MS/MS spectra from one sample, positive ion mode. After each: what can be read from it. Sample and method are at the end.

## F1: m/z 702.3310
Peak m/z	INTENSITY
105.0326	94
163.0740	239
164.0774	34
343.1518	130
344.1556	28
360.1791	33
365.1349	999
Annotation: Ion formula probably C40H48NO10+. This ion alone may not settle the call. Eluted at 363 s.
Assigned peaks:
105.0326 C7H5O+
163.0740 C10H11O2+
343.1518 C20H23O5+
365.1349 C22H21O5+

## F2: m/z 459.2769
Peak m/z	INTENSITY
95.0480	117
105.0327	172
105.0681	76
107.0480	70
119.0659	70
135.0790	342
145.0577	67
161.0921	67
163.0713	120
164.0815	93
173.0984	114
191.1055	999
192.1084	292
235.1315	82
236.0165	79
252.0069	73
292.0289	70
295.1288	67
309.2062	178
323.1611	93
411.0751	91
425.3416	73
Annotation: Ion C27H39O6+, likely [M+H]+ of C27H38O6; structure open. Eluted at 365 s.
Structure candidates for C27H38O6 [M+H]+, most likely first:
CCCCOCCOCC(O)COc1ccc(C(C)(C)c2ccc(OCC3CO3)cc2)cc1: 38%
something else: 62%
Assigned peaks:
95.0480 C6H7O+
105.0327 C7H5O+
105.0681 C8H9+
107.0480 C7H7O+
135.0790 C9H11O+
191.1055 C12H15O2+
235.1315 C14H19O3+
309.2062 C18H29O4+ loss of C9H10O2

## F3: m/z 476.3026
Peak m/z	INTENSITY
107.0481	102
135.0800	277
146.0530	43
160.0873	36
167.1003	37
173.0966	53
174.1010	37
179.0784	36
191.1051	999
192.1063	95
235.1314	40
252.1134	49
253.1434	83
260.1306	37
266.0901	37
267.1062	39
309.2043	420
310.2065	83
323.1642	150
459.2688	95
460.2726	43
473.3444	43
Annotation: Likely CCCCOCCOCC(O)COc1ccc(C(C)(C)c2ccc(OCC3CO3)cc2)cc1 (C27H38O6, [M+NH4]+). Class: Benzene and substituted derivatives. Eluted at 366 s.
Structure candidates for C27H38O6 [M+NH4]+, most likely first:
CCCCOCCOCC(O)COc1ccc(C(C)(C)c2ccc(OCC3CO3)cc2)cc1: 72%
something else: 28%
Assigned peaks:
107.0481 C7H7O+
135.0800 C9H11O+
173.0966 C12H13O+
191.1051 C12H15O2+
235.1314 C14H19O3+
253.1434 C14H21O4+
309.2043 C18H29O4+ loss of C9H13NO2
459.2688 C27H39O6+ loss of NH3

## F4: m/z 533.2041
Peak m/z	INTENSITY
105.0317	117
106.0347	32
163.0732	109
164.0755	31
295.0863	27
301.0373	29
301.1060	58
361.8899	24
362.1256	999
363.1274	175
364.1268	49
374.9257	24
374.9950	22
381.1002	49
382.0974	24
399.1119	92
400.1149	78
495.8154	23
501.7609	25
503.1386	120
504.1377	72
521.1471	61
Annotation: Likely C#CCN(Cc1cc2c(=O)[nH]c(C)nc2cc1C)c1ccc(C(=O)NC(CCc2nn[nH]n2)C(=O)O)c(F)c1 (C26H25FN8O4, [M+H]+). This scan alone may not settle the call. Eluted at 368 s.
Structure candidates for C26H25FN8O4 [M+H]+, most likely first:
C#CCN(Cc1cc2c(=O)[nH]c(C)nc2cc1C)c1ccc(C(=O)NC(CCc2nn[nH]n2)C(=O)O)c(F)c1: 70%
something else: 30%

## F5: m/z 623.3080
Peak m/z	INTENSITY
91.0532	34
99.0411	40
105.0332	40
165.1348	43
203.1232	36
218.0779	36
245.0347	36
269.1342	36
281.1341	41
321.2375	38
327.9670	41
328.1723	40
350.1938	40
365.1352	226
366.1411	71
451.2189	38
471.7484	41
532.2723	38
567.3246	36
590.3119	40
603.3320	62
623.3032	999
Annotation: Ion formula probably C30H48NaO12+. This ion alone may not settle the call. Eluted at 369 s.

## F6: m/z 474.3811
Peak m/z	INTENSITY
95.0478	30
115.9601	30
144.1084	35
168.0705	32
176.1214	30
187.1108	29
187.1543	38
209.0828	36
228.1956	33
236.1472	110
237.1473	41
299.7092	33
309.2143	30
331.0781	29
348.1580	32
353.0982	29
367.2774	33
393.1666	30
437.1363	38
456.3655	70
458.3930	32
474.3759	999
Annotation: Ion formula probably C26H52NO6+. This scan alone may not settle the call. Eluted at 371 s.

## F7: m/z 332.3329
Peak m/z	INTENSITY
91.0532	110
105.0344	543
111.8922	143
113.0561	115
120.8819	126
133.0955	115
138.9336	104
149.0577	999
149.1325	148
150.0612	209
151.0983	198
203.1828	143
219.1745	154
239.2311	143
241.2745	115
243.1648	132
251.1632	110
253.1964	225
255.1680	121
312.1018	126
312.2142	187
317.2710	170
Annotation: Ion formula probably C23H42N+. This scan alone may not settle the call. Eluted at 371 s.

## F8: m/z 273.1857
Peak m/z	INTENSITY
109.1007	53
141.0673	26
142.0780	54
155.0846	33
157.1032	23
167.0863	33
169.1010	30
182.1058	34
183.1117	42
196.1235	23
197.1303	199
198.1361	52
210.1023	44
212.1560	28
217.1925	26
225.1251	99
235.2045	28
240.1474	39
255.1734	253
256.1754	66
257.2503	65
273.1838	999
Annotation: [M+H]+ of C18H24O2; best candidate, uncertain: Galaxolidone, CC1COC(=O)c2cc3c(cc21)C(C)(C)C(C)C3(C)C. Eluted at 374 s.
Structure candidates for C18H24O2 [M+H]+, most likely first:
Galaxolidone, CC1COC(=O)c2cc3c(cc21)C(C)(C)C(C)C3(C)C: 52%
something else: 48%
Assigned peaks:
109.1007 C8H13+ loss of C10H12O2
141.0673 C11H9+ loss of C7H16O2
155.0846 C12H11+ loss of C6H14O2
169.1010 C13H13+ loss of C5H12O2
197.1303 C15H17+ loss of C3H8O2
217.1925 C16H25+ loss of C2O2
225.1251 C16H17O+ loss of C2H8O
255.1734 C18H23O+ loss of H2O
273.1838 C18H25O2+ precursor

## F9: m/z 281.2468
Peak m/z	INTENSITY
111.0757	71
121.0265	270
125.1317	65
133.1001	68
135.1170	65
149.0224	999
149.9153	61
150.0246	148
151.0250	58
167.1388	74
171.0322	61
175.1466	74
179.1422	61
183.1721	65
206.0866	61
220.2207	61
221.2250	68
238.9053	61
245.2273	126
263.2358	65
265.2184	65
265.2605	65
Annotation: Ion formula probably C18H33O2+. Much of the strong signal is not assigned to this ion. Eluted at 374 s.

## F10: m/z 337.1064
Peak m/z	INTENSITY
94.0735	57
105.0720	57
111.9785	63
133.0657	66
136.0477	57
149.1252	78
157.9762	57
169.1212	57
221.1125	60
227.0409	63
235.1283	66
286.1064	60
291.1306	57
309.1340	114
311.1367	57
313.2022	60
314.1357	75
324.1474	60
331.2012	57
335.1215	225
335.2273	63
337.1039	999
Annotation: Composition C18H18NaO5+; not identified further. This ion alone may not settle the call. Eluted at 375 s.

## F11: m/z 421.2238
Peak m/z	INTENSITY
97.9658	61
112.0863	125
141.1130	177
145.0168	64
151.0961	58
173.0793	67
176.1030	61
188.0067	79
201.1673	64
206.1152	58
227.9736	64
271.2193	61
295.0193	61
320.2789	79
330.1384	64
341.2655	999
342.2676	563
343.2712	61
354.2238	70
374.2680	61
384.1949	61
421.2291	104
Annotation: Ion C18H38NaO7S+, likely [M+Na]+ of C18H38O7S; structure open. This scan alone may not settle the call. Eluted at 378 s.
Structure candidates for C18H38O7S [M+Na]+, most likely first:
2-[2-(2-dodecoxyethoxy)ethoxy]ethyl hydrogen sulfate, CCCCCCCCCCCCOCCOCCOCCOS(=O)(=O)O: 37%
something else: 63%
Assigned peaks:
151.0961 C6H15O4+
201.1673 C12H25S+
341.2655 C18H38NaO4+ loss of SO3

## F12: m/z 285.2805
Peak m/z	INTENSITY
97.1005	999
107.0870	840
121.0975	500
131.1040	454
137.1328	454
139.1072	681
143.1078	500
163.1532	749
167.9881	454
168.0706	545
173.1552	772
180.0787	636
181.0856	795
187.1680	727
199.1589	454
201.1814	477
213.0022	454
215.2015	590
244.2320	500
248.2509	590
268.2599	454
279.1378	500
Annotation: Ion formula probably C18H37O2+. Eluted at 379 s.

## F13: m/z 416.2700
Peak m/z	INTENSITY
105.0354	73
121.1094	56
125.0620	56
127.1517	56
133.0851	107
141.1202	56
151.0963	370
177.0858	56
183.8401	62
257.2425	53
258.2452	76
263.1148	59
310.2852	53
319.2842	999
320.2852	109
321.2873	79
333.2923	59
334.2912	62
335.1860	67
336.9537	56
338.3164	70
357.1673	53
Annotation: Likely 2-[2-(2-dodecoxyethoxy)ethoxy]ethyl hydrogen sulfate, CCCCCCCCCCCCOCCOCCOCCOS(=O)(=O)O or a close isomer (C18H38O7S, [M+NH4]+). Eluted at 379 s.
Structure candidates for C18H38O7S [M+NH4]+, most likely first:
2-[2-(2-dodecoxyethoxy)ethoxy]ethyl hydrogen sulfate, CCCCCCCCCCCCOCCOCCOCCOS(=O)(=O)O: 72%
something else: 28%
Assigned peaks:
105.0354 C4H9OS+
133.0851 C6H13O3+
151.0963 C6H15O4+
319.2842 C18H39O4+ loss of H3NO3S
334.2912 C18H40NO4+ loss of H2O3S
335.1860 C16H31O5S+ loss of C2H11NO2

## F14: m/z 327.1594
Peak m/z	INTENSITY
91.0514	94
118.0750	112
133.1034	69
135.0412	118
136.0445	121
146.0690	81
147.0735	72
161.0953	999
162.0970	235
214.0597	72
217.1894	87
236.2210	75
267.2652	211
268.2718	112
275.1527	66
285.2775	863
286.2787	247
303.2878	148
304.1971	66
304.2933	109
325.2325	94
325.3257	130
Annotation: Ion formula probably C20H23O4+. This scan alone may not settle the call. Much of the strong signal is not assigned to this ion. Eluted at 379 s.

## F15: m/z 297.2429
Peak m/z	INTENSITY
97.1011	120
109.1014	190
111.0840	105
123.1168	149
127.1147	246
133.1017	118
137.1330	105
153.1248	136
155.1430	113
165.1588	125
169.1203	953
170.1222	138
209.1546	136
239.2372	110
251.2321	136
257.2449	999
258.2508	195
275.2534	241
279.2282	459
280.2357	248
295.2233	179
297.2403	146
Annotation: Ion formula probably C18H33O3+. Eluted at 380 s.
Assigned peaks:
97.1011 C7H13+
109.1014 C8H13+ loss of C10H20O3
123.1168 C9H15+ loss of C9H18O3
133.1017 C10H13+ loss of C8H20O3
137.1330 C10H17+ loss of C8H16O3
153.1248 C10H17O+ loss of C8H16O2
155.1430 C10H19O+ loss of C8H14O2
169.1203 C10H17O2+ loss of C8H16O
209.1546 C13H21O2+ loss of C5H12O
239.2372 C16H31O+ loss of C2H2O2
279.2282 C18H31O2+ loss of H2O
297.2403 C18H33O3+ precursor

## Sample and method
Organism or sample type: Homo sapiens
MS platform: maXis
Material: skin swab
Title: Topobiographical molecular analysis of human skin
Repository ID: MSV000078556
